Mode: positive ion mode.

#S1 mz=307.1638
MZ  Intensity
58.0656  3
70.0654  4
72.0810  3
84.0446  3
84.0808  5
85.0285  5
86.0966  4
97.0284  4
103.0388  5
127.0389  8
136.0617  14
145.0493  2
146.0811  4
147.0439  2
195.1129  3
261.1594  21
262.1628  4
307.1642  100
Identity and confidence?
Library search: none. No confident formula. Precursor loses CH2O2 to 261.1594. Small ions: 146.0811 C6H12NO3+, 103.0388 C4H7O3+, 86.0966 C5H12N+, 85.0285 C4H5O2+, 84.0808 C5H10N+, 84.0446 C4H6NO+, 72.0810 C4H10N+, 70.0654 C4H8N+, 58.0656 C3H8N+. Observed at 40 s.

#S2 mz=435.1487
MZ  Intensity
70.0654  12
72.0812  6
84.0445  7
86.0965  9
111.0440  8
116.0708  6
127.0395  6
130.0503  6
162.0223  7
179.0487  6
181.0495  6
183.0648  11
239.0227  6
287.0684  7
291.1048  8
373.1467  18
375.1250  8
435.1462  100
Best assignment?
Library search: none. No confident formula. Precursor loses C12H20O10 to 111.0440. Small ions: 130.0503 C5H8NO3+, 127.0395 C6H7O3+, 116.0708 C5H10NO2+, 86.0965 C5H12N+, 84.0445 C4H6NO+, 72.0812 C4H10N+, 70.0654 C4H8N+. Observed at 40 s.

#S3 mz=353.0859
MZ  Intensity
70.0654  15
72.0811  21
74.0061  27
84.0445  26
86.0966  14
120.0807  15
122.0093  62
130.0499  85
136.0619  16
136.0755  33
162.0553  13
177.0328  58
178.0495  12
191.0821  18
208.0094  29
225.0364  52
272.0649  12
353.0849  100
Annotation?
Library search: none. Candidate ion formulas, none certain: C10H18N4O8P+, score 0.23. Small ions: 130.0499 C5H8NO3+, 120.0807 C8H10N+, 86.0966 C5H12N+, 84.0445 C4H6NO+, 72.0811 C4H10N+, 70.0654 C4H8N+. Observed at 41 s.

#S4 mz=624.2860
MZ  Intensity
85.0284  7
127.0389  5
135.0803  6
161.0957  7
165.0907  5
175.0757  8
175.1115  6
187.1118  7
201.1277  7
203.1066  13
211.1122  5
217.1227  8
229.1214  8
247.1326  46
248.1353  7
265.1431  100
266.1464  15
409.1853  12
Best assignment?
Ion formula probably C27H46NO15+. Observed at 41 s.
Peaks: 265.1431: C15H21O4+ | 247.1326: C15H19O3+ | 229.1214: C15H17O2+ | 217.1227: C14H17O2+ | 211.1122: C15H15O+ | 203.1066: C13H15O2+ | 201.1277: C14H17O+ | 187.1118: C13H15O+ | 175.1115: C12H15O+ | 175.0757: C11H11O2+ | 165.0907: C10H13O2+ | 161.0957: C11H13O+ | 135.0803: C9H11O+ | 127.0389: C6H7O3+ | 85.0284: C4H5O2+

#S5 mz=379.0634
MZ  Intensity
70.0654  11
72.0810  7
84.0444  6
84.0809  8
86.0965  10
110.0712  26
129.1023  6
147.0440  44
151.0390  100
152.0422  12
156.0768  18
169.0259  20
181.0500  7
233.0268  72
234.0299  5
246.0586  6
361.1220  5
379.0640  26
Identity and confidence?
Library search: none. No confident formula. Small ions: 86.0965 C5H12N+, 84.0809 C5H10N+, 84.0444 C4H6NO+, 72.0810 C4H10N+, 70.0654 C4H8N+. Observed at 43 s.

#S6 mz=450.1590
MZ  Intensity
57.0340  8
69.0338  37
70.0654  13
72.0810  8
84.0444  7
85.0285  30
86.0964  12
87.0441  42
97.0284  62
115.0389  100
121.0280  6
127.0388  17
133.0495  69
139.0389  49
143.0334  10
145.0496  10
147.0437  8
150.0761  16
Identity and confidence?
[M+NH4]+ of C18H24O12; a weak lead is O=C(O)c1ccc(OC2OC(COC3OCC(O)(CO)C3O)C(O)C(O)C2O)cc1 or something close to it. Observed at 44 s.
Candidates for C18H24O12 [M+NH4]+, with the chance of each: 24% Apiosylglucosyl 4-hydroxybenzoate, O=C(OC1OC(COC2OCC(O)(CO)C2O)C(O)C(O)C1O)c1ccc(O)cc1 | 10% O=C(O)c1ccc(OC2OC(COC3OCC(O)(CO)C3O)C(O)C(O)C2O)cc1 | 5% O=C(O)c1ccc(OC2OC(CO)C(O)C(O)C2OC2OCC(O)(CO)C2O)cc1 (in silico) | 61% something else
Peaks: 150.0761: C5H12NO4+ | 147.0437: C9H7O2+ | 145.0496: C6H9O4+ | 143.0334: C6H7O4+ | 139.0389: C7H7O3+ | 133.0495: C5H9O4+ | 127.0388: C6H7O3+ | 121.0280: C7H5O2+ | 115.0389: C5H7O3+ | 97.0284: C5H5O2+ | 87.0441: C4H7O2+ | 85.0285: C4H5O2+ | 69.0338: C4H5O+ | 57.0340: C3H5O+

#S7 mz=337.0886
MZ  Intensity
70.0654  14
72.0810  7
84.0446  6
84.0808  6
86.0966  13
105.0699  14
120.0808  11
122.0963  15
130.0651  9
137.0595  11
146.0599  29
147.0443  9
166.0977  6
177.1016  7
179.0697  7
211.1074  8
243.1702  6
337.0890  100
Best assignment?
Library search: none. Candidate ion formulas, none certain: C11H17N2O10+, score 0.14. Small ions: 130.0651 C9H8N+, 122.0963 C8H12N+, 120.0808 C8H10N+, 105.0699 C8H9+, 86.0966 C5H12N+, 84.0808 C5H10N+, 84.0446 C4H6NO+, 72.0810 C4H10N+, 70.0654 C4H8N+. Observed at 44 s.

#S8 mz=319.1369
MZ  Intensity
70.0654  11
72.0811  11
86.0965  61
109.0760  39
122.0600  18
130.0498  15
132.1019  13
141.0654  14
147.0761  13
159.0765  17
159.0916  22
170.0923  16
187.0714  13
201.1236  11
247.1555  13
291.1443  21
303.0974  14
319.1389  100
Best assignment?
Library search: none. No confident formula. Small ions: 159.0916 C10H11N2+, 147.0761 C5H11N2O3+, 141.0654 C6H9N2O2+, 130.0498 C5H8NO3+, 109.0760 C6H9N2+, 86.0965 C5H12N+, 72.0811 C4H10N+, 70.0654 C4H8N+. Observed at 45 s.

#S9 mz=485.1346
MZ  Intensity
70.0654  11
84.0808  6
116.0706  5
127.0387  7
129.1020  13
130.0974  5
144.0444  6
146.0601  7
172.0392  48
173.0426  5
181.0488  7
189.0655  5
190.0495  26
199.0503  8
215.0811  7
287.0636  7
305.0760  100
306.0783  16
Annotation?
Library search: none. No confident formula. Small ions: 84.0808 C5H10N+, 70.0654 C4H8N+. Observed at 46 s.

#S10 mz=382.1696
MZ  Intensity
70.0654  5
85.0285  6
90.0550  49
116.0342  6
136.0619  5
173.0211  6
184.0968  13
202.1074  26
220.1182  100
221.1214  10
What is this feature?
[M+H]+ of C15H27NO10; a weak lead is CC(C)(COC1OC(CO)C(O)C(O)C1O)C(O)C(=O)NCCC(=O)O or something close to it. Likely class: Fatty Acyls. Observed at 46 s.
Candidates for C15H27NO10 [M+H]+, with the chance of each: 22% CC(C)(COC1OC(CO)C(O)C(O)C1O)C(O)C(=O)NCCC(=O)O | 78% something else
Peaks: 220.1182: C9H18NO5+ | 202.1074: C9H16NO4+ | 184.0968: C9H14NO3+ | 116.0342: C4H6NO3+ | 90.0550: C3H8NO2+ | 85.0285: C4H5O2+ | 70.0654: C4H8N+

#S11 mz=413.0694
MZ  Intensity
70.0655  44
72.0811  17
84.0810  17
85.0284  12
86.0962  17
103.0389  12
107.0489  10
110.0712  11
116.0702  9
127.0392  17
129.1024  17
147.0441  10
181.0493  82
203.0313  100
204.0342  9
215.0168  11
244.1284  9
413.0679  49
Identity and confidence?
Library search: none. Candidate ion formulas, none certain: C11H18N4O11P+, score 0.52. Top candidate: [M+H]+ of C11H17N4O11P. Under C11H18N4O11P+: main product ions: 244.1284 C10H18N3O4+, 203.0313 C4H12O7P+, 147.0441 C9H7O2+, 129.1024 C6H13N2O+, 127.0392 C6H7O3+, 116.0702 C5H10NO2+, 110.0712 C5H8N3+, 103.0389 C4H7O3+, 86.0962 C5H12N+, 85.0284 C4H5O2+, 84.0810 C5H10N+, 72.0811 C4H10N+, 70.0655 C4H8N+. Observed at 47 s.

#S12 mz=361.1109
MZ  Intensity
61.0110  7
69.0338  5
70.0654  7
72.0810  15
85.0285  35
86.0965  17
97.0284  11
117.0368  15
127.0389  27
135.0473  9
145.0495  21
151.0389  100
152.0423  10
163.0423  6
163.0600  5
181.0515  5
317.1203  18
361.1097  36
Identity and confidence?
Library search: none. No confident formula. Precursor loses CO2 to 317.1203. Small ions: 86.0965 C5H12N+, 85.0285 C4H5O2+, 72.0810 C4H10N+, 70.0654 C4H8N+, 69.0338 C4H5O+. Observed at 47 s.

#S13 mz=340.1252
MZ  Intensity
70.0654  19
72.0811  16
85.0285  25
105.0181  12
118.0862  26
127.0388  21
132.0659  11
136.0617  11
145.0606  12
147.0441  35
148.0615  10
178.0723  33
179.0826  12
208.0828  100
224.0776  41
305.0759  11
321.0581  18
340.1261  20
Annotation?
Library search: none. Candidate ion formulas, none certain: C13H18N5O6+, score 0.27. Precursor loses C5H8O4 to 208.0828, C6H10O5 to 178.0723. Small ions: 145.0606 C5H9N2O3+, 132.0659 C5H10NO3+, 118.0862 C5H12NO2+, 105.0181 C3H5O4+, 85.0285 C4H5O2+, 72.0811 C4H10N+, 70.0654 C4H8N+. Observed at 47 s.

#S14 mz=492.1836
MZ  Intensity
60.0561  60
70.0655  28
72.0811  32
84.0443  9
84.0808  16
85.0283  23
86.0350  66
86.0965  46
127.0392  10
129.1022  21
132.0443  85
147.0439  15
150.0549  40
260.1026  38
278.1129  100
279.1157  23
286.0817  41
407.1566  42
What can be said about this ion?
Ion formula probably C20H26N7O8+. Another ion of the same compound would help confirm this. Observed at 47 s.
Peaks: 407.1566: C18H23N4O7+ loss of C2H3N3O | 286.0817: C14H12N3O4+ | 278.1129: C13H16N3O4+ | 260.1026: C13H14N3O3+ | 150.0549: C8H8NO2+ | 147.0439: C9H7O2+ | 132.0443: C8H6NO+ | 129.1022: C6H13N2O+ | 127.0392: C6H7O3+ | 86.0965: C5H12N+ | 85.0283: C4H5O2+ | 84.0808: C5H10N+ | 84.0443: C4H6NO+ | 72.0811: C4H10N+ | 70.0655: C4H8N+

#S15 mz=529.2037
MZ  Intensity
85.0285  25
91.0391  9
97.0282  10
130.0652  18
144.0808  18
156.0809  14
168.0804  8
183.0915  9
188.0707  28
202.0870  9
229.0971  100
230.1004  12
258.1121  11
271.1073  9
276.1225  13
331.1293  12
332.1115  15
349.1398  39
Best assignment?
Ion C23H33N2O12+, likely [M+H]+ of C23H32N2O12; structure open. Observed at 48 s.
Peaks: 349.1398: C17H21N2O6+ | 332.1115: C17H18NO6+ | 331.1293: C17H19N2O5+ | 276.1225: C15H18NO4+ | 271.1073: C15H15N2O3+ | 258.1121: C15H16NO3+ | 229.0971: C13H13N2O2+ | 202.0870: C12H12NO2+ | 188.0707: C11H10NO2+ | 183.0915: C12H11N2+ | 168.0804: C12H10N+ | 156.0809: C11H10N+ | 144.0808: C10H10N+ | 130.0652: C9H8N+ | 97.0282: C5H5O2+ | 91.0391: C3H7O3+ | 85.0285: C4H5O2+

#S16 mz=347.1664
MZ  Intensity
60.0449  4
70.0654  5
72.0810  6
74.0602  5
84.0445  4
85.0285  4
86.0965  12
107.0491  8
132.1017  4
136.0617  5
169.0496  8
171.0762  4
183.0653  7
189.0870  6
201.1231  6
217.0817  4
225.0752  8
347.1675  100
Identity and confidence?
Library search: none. No confident formula. Small ions: 86.0965 C5H12N+, 85.0285 C4H5O2+, 84.0445 C4H6NO+, 74.0602 C3H8NO+, 72.0810 C4H10N+, 70.0654 C4H8N+, 60.0449 C2H6NO+. Observed at 49 s.

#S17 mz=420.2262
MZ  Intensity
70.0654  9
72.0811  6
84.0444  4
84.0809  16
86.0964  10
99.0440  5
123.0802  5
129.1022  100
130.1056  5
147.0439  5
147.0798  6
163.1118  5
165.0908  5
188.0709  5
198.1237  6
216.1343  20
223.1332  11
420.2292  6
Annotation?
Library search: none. No confident formula. Small ions: 86.0964 C5H12N+, 84.0809 C5H10N+, 72.0811 C4H10N+, 70.0654 C4H8N+. Observed at 49 s.

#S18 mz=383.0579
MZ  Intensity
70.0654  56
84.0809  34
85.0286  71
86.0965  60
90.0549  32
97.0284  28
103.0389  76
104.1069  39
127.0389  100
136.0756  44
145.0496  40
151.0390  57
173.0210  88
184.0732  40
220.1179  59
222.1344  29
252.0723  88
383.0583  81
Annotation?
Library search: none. No confident formula. Small ions: 104.1069 C5H14NO+, 103.0389 C4H7O3+, 90.0549 C3H8NO2+, 86.0965 C5H12N+, 85.0286 C4H5O2+, 84.0809 C5H10N+, 70.0654 C4H8N+. Observed at 49 s.

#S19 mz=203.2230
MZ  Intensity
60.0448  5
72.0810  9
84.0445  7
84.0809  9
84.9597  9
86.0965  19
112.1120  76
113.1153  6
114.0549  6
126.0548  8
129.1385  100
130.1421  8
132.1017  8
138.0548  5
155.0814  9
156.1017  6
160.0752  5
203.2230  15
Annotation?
Spermine, NCCCNCCCCNCCCN; C10H26N4, [M+H]+. No standard was run. Likely class: Organonitrogen compounds. A better scan would help confirm this. Observed at 50 s.
Candidates for C10H26N4 [M+H]+, with the chance of each: 91% Spermine, NCCCNCCCCNCCCN | 9% something else
Peaks: 203.2230: C10H27N4+ precursor | 129.1385: C7H17N2+ loss of C3H10N2 | 86.0965: C5H12N+ | 84.0809: C5H10N+ | 72.0810: C4H10N+

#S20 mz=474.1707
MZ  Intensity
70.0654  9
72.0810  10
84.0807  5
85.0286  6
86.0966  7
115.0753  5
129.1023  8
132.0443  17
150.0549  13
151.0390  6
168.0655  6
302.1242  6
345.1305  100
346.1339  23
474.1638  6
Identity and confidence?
[M+H]+ of C20H23N7O7; best candidate, uncertain: Folinic acid, Nc1nc(=O)c2c([nH]1)NCC(CNc1ccc(C(=O)NC(CCC(=O)O)C(=O)O)cc1)N2C=O. Observed at 50 s.
Candidates for C20H23N7O7 [M+H]+, with the chance of each: 57% Folinic acid, Nc1nc(=O)c2c([nH]1)NCC(CNc1ccc(C(=O)NC(CCC(=O)O)C(=O)O)cc1)N2C=O | 9% CN1C(=O)c2nc(N)nc(=O)n2CC1CNc1ccc(C(=O)NC(CCC(=O)O)C(=O)O)cc1 | 8% Nc1nc(O)c2c(n1)NC(CNc1ccc(C(=O)NC(CCC(=O)O)C(=O)O)cc1)CN2C=O | 7% 10-Formyltetrahydrofolate, Nc1nc2c(c(=O)[nH]1)NC(CN(C=O)c1ccc(C(=O)NC(CCC(=O)O)C(=O)O)cc1)CN2 | 19% something else
Peaks: 345.1305: C15H17N6O4+ | 168.0655: C8H10NO3+ | 151.0390: C8H7O3+ | 150.0549: C8H8NO2+ | 132.0443: C8H6NO+ | 129.1023: C6H13N2O+ | 115.0753: C6H11O2+ | 86.0966: C5H12N+ | 85.0286: C4H5O2+ | 84.0807: C5H10N+ | 72.0810: C4H10N+ | 70.0654: C4H8N+

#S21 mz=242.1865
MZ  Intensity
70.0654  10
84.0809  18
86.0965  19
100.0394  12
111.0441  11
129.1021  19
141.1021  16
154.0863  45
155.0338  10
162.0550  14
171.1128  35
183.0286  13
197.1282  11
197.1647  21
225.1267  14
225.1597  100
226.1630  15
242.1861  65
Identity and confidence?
Ion formula probably C12H24N3O2+. A better scan would help confirm this. Observed at 50 s.
Peaks: 242.1861: C12H24N3O2+ precursor | 225.1597: C12H21N2O2+ loss of NH3 | 197.1647: C11H21N2O+ loss of CH3NO | 197.1282: C10H17N2O2+ loss of C2H7N | 171.1128: C8H15N2O2+ loss of C4H9N | 154.0863: C8H12NO2+ loss of C4H12N2 | 141.1021: C7H13N2O+ | 129.1021: C6H13N2O+ | 111.0441: C6H7O2+ | 100.0394: C4H6NO2+ | 86.0965: C5H12N+ | 84.0809: C5H10N+ | 70.0654: C4H8N+

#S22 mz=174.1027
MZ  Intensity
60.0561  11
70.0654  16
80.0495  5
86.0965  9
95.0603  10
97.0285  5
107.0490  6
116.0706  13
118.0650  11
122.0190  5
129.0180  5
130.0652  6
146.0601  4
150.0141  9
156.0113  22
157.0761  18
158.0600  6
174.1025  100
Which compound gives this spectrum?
Ion formula probably C10H12N3+. The call may need more than this one scan. Observed at 51 s.

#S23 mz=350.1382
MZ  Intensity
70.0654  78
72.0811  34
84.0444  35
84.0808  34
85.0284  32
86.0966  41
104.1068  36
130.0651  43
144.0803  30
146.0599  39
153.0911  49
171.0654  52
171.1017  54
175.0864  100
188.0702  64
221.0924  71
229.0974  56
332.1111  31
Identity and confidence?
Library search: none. Candidate ion formulas, none certain: C13H24N3O6S+, score 0.50. Top candidate: [M+H]+ of C13H23N3O6S. Under C13H24N3O6S+: fragments: 221.0924 C11H13N2O3+, 188.0702 C11H10NO2+, 175.0864 C10H11N2O+, 171.1017 C9H15O3+, 171.0654 C8H11O4+, 153.0911 C9H13O2+, 146.0599 C9H8NO+, 144.0803 C10H10N+, 130.0651 C9H8N+, 104.1068 C5H14NO+, 86.0966 C5H12N+, 85.0284 C4H5O2+, 84.0808 C5H10N+, 84.0444 C4H6NO+, 72.0811 C4H10N+, 70.0654 C4H8N+. Observed at 52 s.

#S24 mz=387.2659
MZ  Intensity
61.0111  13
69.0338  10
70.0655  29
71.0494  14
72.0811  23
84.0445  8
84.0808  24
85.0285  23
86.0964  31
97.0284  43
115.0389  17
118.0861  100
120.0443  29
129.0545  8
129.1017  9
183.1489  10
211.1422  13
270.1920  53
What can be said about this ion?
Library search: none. No confident formula. Small ions: 118.0861 C5H12NO2+, 115.0389 C5H7O3+, 86.0964 C5H12N+, 85.0285 C4H5O2+, 84.0808 C5H10N+, 84.0445 C4H6NO+, 72.0811 C4H10N+, 71.0494 C4H7O+, 70.0655 C4H8N+, 69.0338 C4H5O+. Observed at 54 s.

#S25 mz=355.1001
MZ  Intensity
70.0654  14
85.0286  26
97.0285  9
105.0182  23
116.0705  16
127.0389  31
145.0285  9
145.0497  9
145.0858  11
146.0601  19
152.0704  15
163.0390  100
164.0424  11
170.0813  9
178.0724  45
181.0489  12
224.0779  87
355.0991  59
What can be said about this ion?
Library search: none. No confident formula. Small ions: 116.0705 C5H10NO2+, 105.0182 C3H5O4+, 85.0286 C4H5O2+, 70.0654 C4H8N+. Observed at 54 s.

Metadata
Organism: Mus musculus
MS platform: Q Exactive
Preparation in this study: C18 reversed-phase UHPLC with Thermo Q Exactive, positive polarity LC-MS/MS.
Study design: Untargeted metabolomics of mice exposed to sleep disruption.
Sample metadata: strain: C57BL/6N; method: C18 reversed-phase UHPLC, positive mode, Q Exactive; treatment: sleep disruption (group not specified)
Title: ONR MouseStudy
Keywords: Sleep disruption
